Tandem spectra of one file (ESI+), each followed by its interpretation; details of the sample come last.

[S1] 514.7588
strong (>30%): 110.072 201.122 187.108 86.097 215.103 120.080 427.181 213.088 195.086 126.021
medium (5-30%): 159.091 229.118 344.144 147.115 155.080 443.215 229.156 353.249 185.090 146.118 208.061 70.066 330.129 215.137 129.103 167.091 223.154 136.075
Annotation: Small ions: 159.091 C10H11N2+. No formula scored well. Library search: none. RT 229 s.

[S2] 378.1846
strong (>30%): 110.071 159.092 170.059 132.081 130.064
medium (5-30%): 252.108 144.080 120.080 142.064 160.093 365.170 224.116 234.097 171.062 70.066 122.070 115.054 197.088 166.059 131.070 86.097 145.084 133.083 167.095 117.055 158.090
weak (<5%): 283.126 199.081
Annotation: Small ions: 144.080 C10H10N+, 132.081 C9H10N+, 130.064 C9H8N+, 122.070 C6H8N3+, 117.055 C5H9O3+, 115.054 C9H7+, 110.071 C5H8N3+, 86.097 C5H12N+, 70.066 C4H8N+. No formula scored well. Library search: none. RT 230 s.

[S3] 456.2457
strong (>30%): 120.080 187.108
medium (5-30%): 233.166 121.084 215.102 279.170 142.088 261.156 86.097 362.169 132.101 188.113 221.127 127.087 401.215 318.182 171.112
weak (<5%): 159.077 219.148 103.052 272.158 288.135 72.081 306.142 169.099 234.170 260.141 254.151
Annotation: Small ions: 127.087 C6H11N2O+, 86.097 C5H12N+. No formula scored well. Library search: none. RT 269 s.

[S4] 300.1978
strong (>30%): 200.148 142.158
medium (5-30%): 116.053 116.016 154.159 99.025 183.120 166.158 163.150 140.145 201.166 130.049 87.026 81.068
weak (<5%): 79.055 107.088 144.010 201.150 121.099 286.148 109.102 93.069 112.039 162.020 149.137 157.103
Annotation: Small ions: 166.158 C11H20N+, 154.159 C10H20N+, 142.158 C9H20N+. No formula scored well. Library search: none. RT 310 s.

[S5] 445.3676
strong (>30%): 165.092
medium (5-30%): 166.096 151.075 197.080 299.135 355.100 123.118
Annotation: Best ion formula, uncertain: C29H49O3+. This scan alone may not settle the call. Confidence 0.88. RT 327 s.
Assigned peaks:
  165.092 C10H13O2+
  151.075 C9H11O2+

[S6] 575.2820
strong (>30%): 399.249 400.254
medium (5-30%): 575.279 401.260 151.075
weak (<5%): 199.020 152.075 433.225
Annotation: Best ion formula, uncertain: C29H44NaO10+. This scan alone may not settle the call. Confidence 0.72. RT 348 s.
Assigned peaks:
  575.279 C29H44NaO10+ precursor
  399.249 C23H36NaO4+
  151.075 C9H11O2+

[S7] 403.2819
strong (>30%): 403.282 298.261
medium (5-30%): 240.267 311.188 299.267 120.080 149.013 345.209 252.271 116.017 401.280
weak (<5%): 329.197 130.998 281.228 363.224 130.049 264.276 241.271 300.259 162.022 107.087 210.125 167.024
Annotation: Small ions: 130.049 C5H8NO3+. No formula scored well. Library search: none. RT 474 s.

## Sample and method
Species: Mus musculus
Mass spectrometer: impact
Sample: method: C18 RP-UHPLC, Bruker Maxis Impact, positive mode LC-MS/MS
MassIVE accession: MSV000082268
